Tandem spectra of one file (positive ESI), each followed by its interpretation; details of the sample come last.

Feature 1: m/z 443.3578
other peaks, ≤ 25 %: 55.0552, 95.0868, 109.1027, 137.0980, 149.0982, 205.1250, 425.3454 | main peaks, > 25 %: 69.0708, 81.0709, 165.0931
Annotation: The ion is C29H47O3+. A better scan would help confirm this. Confidence 0.90. RT 459 s.
Peak formulas, by exact mass: 55.0552 = C4H7+; 69.0708 = C5H9+; 81.0709 = C6H9+; 95.0868 = C7H11+; 109.1027 = C8H13+; 137.0980 = C9H13O+; 149.0982 = C10H13O+; 165.0931 = C10H13O2+; 205.1250 = C13H17O2+; 425.3454 = C29H45O2+ (H2O lost)

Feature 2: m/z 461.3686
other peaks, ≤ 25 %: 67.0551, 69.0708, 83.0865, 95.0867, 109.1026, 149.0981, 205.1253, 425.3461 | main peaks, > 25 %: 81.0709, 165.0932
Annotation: The ion is C29H49O4+. A better scan would help confirm this. Confidence 0.95. RT 459 s.
Peak formulas, by exact mass: 67.0551 = C5H7+; 69.0708 = C5H9+; 81.0709 = C6H9+; 83.0865 = C6H11+; 95.0867 = C7H11+; 109.1026 = C8H13+; 149.0981 = C10H13O+; 165.0932 = C10H13O2+; 425.3461 = C29H45O2+ (2 H2O lost)
Ranked candidates for C29H48O4 [M+H]+: 13'-carboxy-alpha-tocopherol, Cc1c(C)c2c(c(C)c1O)CCC(C)(CCCC(C)CCCC(C)CCCC(C)C(=O)O)O2: 26%; not listed: 74%

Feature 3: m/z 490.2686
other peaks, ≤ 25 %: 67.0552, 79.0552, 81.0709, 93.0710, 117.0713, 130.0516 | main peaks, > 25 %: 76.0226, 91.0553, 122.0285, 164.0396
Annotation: Small ions: 93.0710 C7H9+, 81.0709 C6H9+, 79.0552 C6H7+, 67.0552 C5H7+. No confident formula. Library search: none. RT 459 s.

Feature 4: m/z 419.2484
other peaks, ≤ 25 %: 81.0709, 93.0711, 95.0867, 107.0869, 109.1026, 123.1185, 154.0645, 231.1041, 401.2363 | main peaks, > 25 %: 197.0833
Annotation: Ion C24H35O6+, likely [M+H]+ of C24H34O6; structure open. A better scan would help confirm this. Confidence 0.79. RT 461 s.
Peak formulas, by exact mass: 81.0709 = C6H9+; 93.0711 = C7H9+; 95.0867 = C7H11+; 107.0869 = C8H11+; 109.1026 = C8H13+; 123.1185 = C9H15+; 197.0833 = C10H13O4+; 231.1041 = C14H15O3+; 401.2363 = C24H33O5+ (H2O lost)
Ranked candidates for C24H34O6 [M+H]+: COC1=C(OC)C(=O)C(CC=C(C)CCC=C(C)CCCC(C)C(=O)O)=C(C)C1=O (in silico): 10%; not listed: 90%

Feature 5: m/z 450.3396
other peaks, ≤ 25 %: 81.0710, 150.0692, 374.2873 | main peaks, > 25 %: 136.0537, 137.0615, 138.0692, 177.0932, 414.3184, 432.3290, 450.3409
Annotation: Precursor loses H2O to 432.3290, 2 H2O to 414.3184. Tentative formulas, best first: C30H44NO2+ (100% of fragment height); C23H48NO7+ (100% of fragment height). Under C30H44NO2+: main product ions: 432.3290 C30H42NO+, 414.3184 C30H40N+, 374.2873 C27H36N+, 177.0932 C11H13O2+, 137.0615 C8H9O2+, 81.0710 C6H9+. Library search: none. RT 462 s.

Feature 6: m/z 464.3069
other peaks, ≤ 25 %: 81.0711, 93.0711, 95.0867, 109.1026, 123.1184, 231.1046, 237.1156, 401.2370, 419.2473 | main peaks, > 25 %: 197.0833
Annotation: Tentative composition C26H42NO6+. A better scan would help confirm this. Confidence 0.78. RT 462 s.
Peak formulas, by exact mass: 81.0711 = C6H9+; 93.0711 = C7H9+; 95.0867 = C7H11+; 109.1026 = C8H13+; 123.1184 = C9H15+; 401.2370 = C24H33O5+ (C2H9NO lost); 419.2473 = C24H35O6+ (C2H7N lost)

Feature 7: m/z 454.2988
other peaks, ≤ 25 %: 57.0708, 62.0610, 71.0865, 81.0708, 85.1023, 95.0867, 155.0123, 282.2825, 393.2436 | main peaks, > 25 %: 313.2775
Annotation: Likely the lipid LPE 16:0 (C21H44NO7P, [M+H]+). A better scan would help confirm this. Confidence 0.84. RT 462 s.
Peak formulas, by exact mass: 57.0708 = C4H9+; 62.0610 = C2H8NO+; 71.0865 = C5H11+; 81.0708 = C6H9+; 85.1023 = C6H13+; 95.0867 = C7H11+; 282.2825 = C18H36NO+; 313.2775 = C19H37O3+; 393.2436 = C19H38O6P+ (C2H7NO lost)

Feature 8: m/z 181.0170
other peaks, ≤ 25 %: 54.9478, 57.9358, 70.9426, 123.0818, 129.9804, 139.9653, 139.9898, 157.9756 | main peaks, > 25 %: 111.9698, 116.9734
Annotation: Reads as inorganic or metal-containing ion. Confidence 0.80. RT 463 s.

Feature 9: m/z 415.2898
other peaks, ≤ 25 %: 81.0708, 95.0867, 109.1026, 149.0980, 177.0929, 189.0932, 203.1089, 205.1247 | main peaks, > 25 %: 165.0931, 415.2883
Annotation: Tentative composition C26H39O4+. A better scan would help confirm this. Confidence 0.54. RT 463 s.
Peak formulas, by exact mass: 81.0708 = C6H9+; 95.0867 = C7H11+; 109.1026 = C8H13+; 149.0980 = C10H13O+; 165.0931 = C10H13O2+; 177.0929 = C11H13O2+; 189.0932 = C12H13O2+; 203.1089 = C13H15O2+; 205.1247 = C13H17O2+; 415.2883 = precursor
Ranked candidates for C26H38O4 [M+H]+: 11'-Carboxy-alpha-tocotrienol, CC(=CCCC1(C)CCc2c(C)c(O)c(C)c(C)c2O1)CCC=C(C)CCC(=O)O: 19%; not listed: 81%

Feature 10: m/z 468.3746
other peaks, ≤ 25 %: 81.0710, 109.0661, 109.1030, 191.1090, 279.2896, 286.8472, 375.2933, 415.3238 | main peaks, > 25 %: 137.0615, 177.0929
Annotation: Tentative composition C27H50NO5+. A better scan would help confirm this. Confidence 0.74. RT 464 s.
Peak formulas, by exact mass: 81.0710 = C6H9+; 109.0661 = C7H9O+; 109.1030 = C8H13+; 137.0615 = C8H9O2+; 177.0929 = C11H13O2+; 191.1090 = C12H15O2+; 375.2933 = C24H39O3+ (C3H11NO2 lost); 415.3238 = C27H43O3+ (2 H2O + NH3 lost)

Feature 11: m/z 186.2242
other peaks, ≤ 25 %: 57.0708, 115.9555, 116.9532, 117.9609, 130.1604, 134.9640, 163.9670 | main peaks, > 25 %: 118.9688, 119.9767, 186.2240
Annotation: The ion is C12H28N+. RT 464 s.

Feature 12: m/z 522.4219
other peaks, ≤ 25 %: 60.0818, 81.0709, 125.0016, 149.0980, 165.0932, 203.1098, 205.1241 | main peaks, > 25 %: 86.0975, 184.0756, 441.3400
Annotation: Small ions: 86.0975 C5H12N+, 60.0818 C3H10N+. No confident formula. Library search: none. RT 465 s.

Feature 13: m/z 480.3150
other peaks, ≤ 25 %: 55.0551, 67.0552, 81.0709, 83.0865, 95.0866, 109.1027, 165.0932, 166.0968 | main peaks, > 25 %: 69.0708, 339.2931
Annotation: A weak lead: LPE 18:1, C23H46NO7P, [M+H]+. A better scan would help confirm this. Confidence 0.52. RT 466 s.
Peak formulas, by exact mass: 55.0551 = C4H7+; 67.0552 = C5H7+; 69.0708 = C5H9+; 81.0709 = C6H9+; 83.0865 = C6H11+; 95.0866 = C7H11+; 109.1027 = C8H13+; 339.2931 = C21H39O3+

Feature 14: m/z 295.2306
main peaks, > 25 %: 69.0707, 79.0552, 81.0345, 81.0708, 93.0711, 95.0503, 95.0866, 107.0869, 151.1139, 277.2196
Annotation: Ion C18H31O3+, likely [M+H]+ of C18H30O3; structure open. Likely class: Fatty Acyls. A better scan would help confirm this. Confidence 0.87. RT 466 s.
Peak formulas, by exact mass: 69.0707 = C5H9+; 79.0552 = C6H7+; 81.0345 = C5H5O+; 81.0708 = C6H9+; 93.0711 = C7H9+; 95.0503 = C6H7O+; 95.0866 = C7H11+; 107.0869 = C8H11+; 277.2196 = C18H29O2+ (H2O lost)

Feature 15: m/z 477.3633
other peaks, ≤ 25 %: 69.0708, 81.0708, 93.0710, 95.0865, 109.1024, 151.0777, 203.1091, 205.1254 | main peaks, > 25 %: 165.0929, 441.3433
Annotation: Ion C29H49O5+, likely [M+H]+ of C29H48O5; structure open. Likely class: Prenol lipids. Confidence 0.85. RT 466 s.
Peak formulas, by exact mass: 69.0708 = C5H9+; 81.0708 = C6H9+; 93.0710 = C7H9+; 95.0865 = C7H11+; 109.1024 = C8H13+; 165.0929 = C10H13O2+; 203.1091 = C13H15O2+

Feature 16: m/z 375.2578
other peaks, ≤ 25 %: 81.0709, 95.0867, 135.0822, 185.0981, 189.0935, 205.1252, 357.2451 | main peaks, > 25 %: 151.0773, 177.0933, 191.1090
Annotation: Ion C23H35O4+, likely [M+H]+ of C23H34O4; structure open. Confidence 0.74. RT 469 s.
Peak formulas, by exact mass: 81.0709 = C6H9+; 95.0867 = C7H11+; 135.0822 = C9H11O+; 151.0773 = C9H11O2+; 177.0933 = C11H13O2+; 185.0981 = C13H13O+; 189.0935 = C12H13O2+; 191.1090 = C12H15O2+; 357.2451 = C23H33O3+ (H2O lost)
Ranked candidates for C23H34O4 [M+H]+: CC(=CCCC1(C)CCc2cc(O)c(C)c(C)c2O1)CCCC(C)C(=O)O: 25%; not listed: 75%

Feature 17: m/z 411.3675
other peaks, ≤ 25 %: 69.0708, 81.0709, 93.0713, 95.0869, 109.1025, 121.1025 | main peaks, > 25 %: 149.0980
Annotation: Small ions: 121.1025 C9H13+, 95.0869 C7H11+, 81.0709 C6H9+, 69.0708 C5H9+. Tentative formulas, best first: C29H47O+ (94% of fragment height). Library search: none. RT 469 s.

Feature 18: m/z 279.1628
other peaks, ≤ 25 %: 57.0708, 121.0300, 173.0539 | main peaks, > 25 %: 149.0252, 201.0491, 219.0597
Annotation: Likely Dibutyl phthalate, CCCCOC(=O)c1ccccc1C(=O)OCCCC or a close isomer (C16H22O4, [M+H]+). Likely class: Benzene and substituted derivatives. Confidence 0.81. RT 470 s.
Peak formulas, by exact mass: 57.0708 = C4H9+; 121.0300 = C7H5O2+; 149.0252 = C8H5O3+
Ranked candidates for C16H22O4 [M+H]+: Dibutyl phthalate, CCCCOC(=O)c1ccccc1C(=O)OCCCC: 81%; Diisobutyl phthalate, CC(C)COC(=O)c1ccccc1C(=O)OCC(C)C: 6%; not listed: 13%

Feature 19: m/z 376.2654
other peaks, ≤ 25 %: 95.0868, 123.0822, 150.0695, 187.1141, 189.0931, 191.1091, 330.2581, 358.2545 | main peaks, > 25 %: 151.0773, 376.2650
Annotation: Precursor loses H2O to 358.2545. Small ions: 123.0822 C8H11O+, 95.0868 C7H11+. No confident formula. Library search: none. RT 470 s.

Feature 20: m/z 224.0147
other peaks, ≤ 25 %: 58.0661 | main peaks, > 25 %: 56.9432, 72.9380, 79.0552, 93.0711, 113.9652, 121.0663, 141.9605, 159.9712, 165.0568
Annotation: Reads as inorganic or metal-containing ion. A better scan would help confirm this. Confidence 0.73. RT 471 s.

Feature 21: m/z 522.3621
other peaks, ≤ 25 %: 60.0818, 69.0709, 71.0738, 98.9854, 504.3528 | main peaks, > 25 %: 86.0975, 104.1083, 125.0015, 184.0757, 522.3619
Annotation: Tentative composition C26H53NO7P+. A better scan would help confirm this. Confidence 0.90. RT 472 s.
Peak formulas, by exact mass: 60.0818 = C3H10N+; 69.0709 = C5H9+; 86.0975 = C5H12N+; 104.1083 = C5H14NO+; 125.0015 = C2H6O4P+; 522.3619 = precursor

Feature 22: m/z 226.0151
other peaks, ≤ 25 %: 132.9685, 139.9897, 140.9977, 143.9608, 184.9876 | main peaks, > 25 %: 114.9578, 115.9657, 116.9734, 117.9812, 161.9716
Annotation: Reads as inorganic or metal-containing ion. Confidence 0.80. RT 472 s.

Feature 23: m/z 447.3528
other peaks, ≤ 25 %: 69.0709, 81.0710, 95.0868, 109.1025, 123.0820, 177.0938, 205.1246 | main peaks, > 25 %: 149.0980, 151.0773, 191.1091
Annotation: [M+H]+ of C28H46O4; a weak lead is 13'-Carboxy-gamma-tocopherol, Cc1c(O)cc2c(c1C)OC(C)(CCCC(C)CCCC(C)CCCC(C)C(=O)O)CC2 or something close to it. A better scan would help confirm this. Confidence 0.51. RT 472 s.
Peak formulas, by exact mass: 69.0709 = C5H9+; 81.0710 = C6H9+; 95.0868 = C7H11+; 109.1025 = C8H13+; 123.0820 = C8H11O+; 149.0980 = C10H13O+; 151.0773 = C9H11O2+; 191.1091 = C12H15O2+; 205.1246 = C13H17O2+
Ranked candidates for C28H46O4 [M+H]+: 13'-Carboxy-gamma-tocopherol, Cc1c(O)cc2c(c1C)OC(C)(CCCC(C)CCCC(C)CCCC(C)C(=O)O)CC2: 51%; CC1=C(C)C(=O)C(CCC(C)CCCC(C)CCCC(C)CCCC(C)C(=O)O)=CC1=O: 6%; COc1cc(C)c2c(c1)CCC(C)(CCCC(C)CCCC(C)CCCC(C)C(=O)O)O2: 3%; not listed: 40%

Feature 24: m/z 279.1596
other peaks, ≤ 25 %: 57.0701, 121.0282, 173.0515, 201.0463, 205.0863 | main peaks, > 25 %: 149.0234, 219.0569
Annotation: Likely Dibutyl phthalate, CCCCOC(=O)c1ccccc1C(=O)OCCCC or a close isomer (C16H22O4, [M+H]+). Confidence 0.81. RT 473 s.
Peak formulas, by exact mass: 57.0701 = C4H9+; 121.0282 = C7H5O2+; 149.0234 = C8H5O3+
Ranked candidates for C16H22O4 [M+H]+: Dibutyl phthalate, CCCCOC(=O)c1ccccc1C(=O)OCCCC: 81%; Diisobutyl phthalate, CC(C)COC(=O)c1ccccc1C(=O)OCC(C)C: 6%; not listed: 13%

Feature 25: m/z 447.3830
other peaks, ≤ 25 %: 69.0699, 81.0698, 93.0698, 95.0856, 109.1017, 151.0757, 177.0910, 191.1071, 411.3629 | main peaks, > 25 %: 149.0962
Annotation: Ion C29H51O3+, likely [M+H]+ of C29H50O3; structure open. Confidence 0.79. RT 474 s.
Peak formulas, by exact mass: 69.0699 = C5H9+; 81.0698 = C6H9+; 95.0856 = C7H11+; 109.1017 = C8H13+; 149.0962 = C10H13O+; 151.0757 = C9H11O2+; 177.0910 = C11H13O2+; 191.1071 = C12H15O2+; 411.3629 = C29H47O+ (2 H2O lost)
Ranked candidates for C29H50O3 [M+H]+: Tocopherylquinone, CC1=C(C)C(=O)C(CCC(C)(O)CCCC(C)CCCC(C)CCCC(C)C)=C(C)C1=O: 30%; Cc1c(O)c(C)c2c(c1CO)OC(C)(CCCC(C)CCCC(C)CCCC(C)C)CC2: 18%; CC1=C(C)C2=C(CCC(C)(CCCC(C)CCCC(C)CCCC(C)C)O2)C(C)(O)C1=O: 11%; COc1cc2c(c(C)c1C)OC(C)(CCCC(C)CCCC(C)CCCC(C)C)C(O)C2: 4%; not listed: 37%

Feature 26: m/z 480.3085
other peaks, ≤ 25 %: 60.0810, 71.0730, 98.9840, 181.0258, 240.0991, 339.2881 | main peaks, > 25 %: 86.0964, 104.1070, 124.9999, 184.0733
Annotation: The ion is C23H47NO7P+. A better scan would help confirm this. Confidence 0.95. RT 475 s.
Peak formulas, by exact mass: 60.0810 = C3H10N+; 86.0964 = C5H12N+; 98.9840 = H4O4P+; 104.1070 = C5H14NO+; 124.9999 = C2H6O4P+; 181.0258 = C5H10O5P+; 184.0733 = C5H15NO4P+; 240.0991 = C8H19NO5P+; 339.2881 = C21H39O3+

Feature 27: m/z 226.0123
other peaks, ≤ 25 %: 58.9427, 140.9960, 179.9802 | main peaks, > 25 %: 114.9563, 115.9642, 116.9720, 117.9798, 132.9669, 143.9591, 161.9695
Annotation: Reads as inorganic or metal-containing ion. Confidence 0.80. RT 476 s.

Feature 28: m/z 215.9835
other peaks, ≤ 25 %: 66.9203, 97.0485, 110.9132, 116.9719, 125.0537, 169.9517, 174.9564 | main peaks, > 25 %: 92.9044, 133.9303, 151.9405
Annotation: Reads as inorganic or metal-containing ion. Confidence 0.80. RT 476 s.

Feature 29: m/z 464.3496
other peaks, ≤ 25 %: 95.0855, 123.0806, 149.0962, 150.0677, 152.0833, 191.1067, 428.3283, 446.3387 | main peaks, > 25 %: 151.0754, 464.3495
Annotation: Precursor loses H2O to 446.3387, 2 H2O to 428.3283. Tentative formulas, best first: C26H46N3O4+ (100% of fragment height); C31H46NO2+ (97% of fragment height). The first would be C26H45N3O4 as [M+H]+. Under C26H46N3O4+: fragment formulas: 446.3387 C26H44N3O3+, 428.3283 C26H42N3O2+, 191.1067 C12H15O2+, 151.0754 C9H11O2+, 149.0962 C10H13O+, 123.0806 C8H11O+, 95.0855 C7H11+. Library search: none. RT 477 s.

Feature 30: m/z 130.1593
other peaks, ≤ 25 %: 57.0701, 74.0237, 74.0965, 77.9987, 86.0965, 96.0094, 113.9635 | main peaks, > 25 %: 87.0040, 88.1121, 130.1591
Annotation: The ion is C8H20N+. May be an in-source fragment. RT 477 s.

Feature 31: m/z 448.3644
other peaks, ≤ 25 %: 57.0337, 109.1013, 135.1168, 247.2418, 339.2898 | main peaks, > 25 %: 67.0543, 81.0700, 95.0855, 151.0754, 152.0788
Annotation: [M+NH4]+ of C24H46O6; a weak lead is Diglyceryl monooleate, CCCCCCCCC=CCCCCCCCC(=O)OCC(O)COCC(O)CO or something close to it. Likely class: Glycerolipids. Confidence 0.51. RT 478 s.
Peak formulas, by exact mass: 57.0337 = C3H5O+; 67.0543 = C5H7+; 81.0700 = C6H9+; 95.0855 = C7H11+; 109.1013 = C8H13+; 135.1168 = C10H15+; 151.0754 = C9H11O2+; 339.2898 = C21H39O3+
Ranked candidates for C24H46O6 [M+NH4]+: Diglyceryl monooleate, CCCCCCCCC=CCCCCCCCC(=O)OCC(O)COCC(O)CO: 28%; [2-(2,3-dihydroxypropoxy)-3-hydroxypropyl] octadec-9-enoate, CCCCCCCCC=CCCCCCCCC(=O)OCC(CO)OCC(O)CO: 9%; CCCCCCCCC=CCCCCCCCC(=O)OC(CO)COCC(O)CO: 6%; not listed: 57%

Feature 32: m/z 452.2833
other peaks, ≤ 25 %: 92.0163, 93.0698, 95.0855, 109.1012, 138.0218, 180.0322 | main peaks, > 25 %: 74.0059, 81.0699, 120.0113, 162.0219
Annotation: [M+H]+ of C25H41NO4S; best candidate, uncertain: CC(=O)NC(CS(=O)CC=C(C)CCC=C(C)CCC=C(C)CCC=C(C)C)C(=O)O. Confidence 0.53. RT 481 s.
Peak formulas, by exact mass: 74.0059 = C2H4NS+; 81.0699 = C6H9+; 92.0163 = C2H6NOS+; 93.0698 = C7H9+; 95.0855 = C7H11+; 109.1012 = C8H13+; 120.0113 = C3H6NO2S+; 138.0218 = C3H8NO3S+; 162.0219 = C5H8NO3S+; 180.0322 = C5H10NO4S+
Ranked candidates for C25H41NO4S [M+H]+: CC(=O)NC(CS(=O)CC=C(C)CCC=C(C)CCC=C(C)CCC=C(C)C)C(=O)O: 53%; not listed: 47%

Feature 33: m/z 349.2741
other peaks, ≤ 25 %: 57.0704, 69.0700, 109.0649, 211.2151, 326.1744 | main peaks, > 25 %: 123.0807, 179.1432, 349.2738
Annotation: [M+H]+ of C22H36O3; a weak lead is 12,15-Epoxy-13,14-dimethyleicosa-10,12,14-trienoic acid, CCCCCc1oc(C=CCCCCCCCCC(=O)O)c(C)c1C or something close to it. Confidence 0.52. RT 483 s.
Peak formulas, by exact mass: 57.0704 = C4H9+; 69.0700 = C5H9+; 109.0649 = C7H9O+; 123.0807 = C8H11O+; 179.1432 = C12H19O+; 349.2738 = precursor
Ranked candidates for C22H36O3 [M+H]+: 12,15-Epoxy-13,14-dimethyleicosa-10,12,14-trienoic acid, CCCCCc1oc(C=CCCCCCCCCC(=O)O)c(C)c1C: 52%; not listed: 48%

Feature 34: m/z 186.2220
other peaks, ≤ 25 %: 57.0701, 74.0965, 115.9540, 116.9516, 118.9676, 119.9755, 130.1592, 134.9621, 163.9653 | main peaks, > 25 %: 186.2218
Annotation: The ion is C12H28N+. RT 483 s.

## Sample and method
Species: Mus musculus
Acquired on: Q Exactive
Title: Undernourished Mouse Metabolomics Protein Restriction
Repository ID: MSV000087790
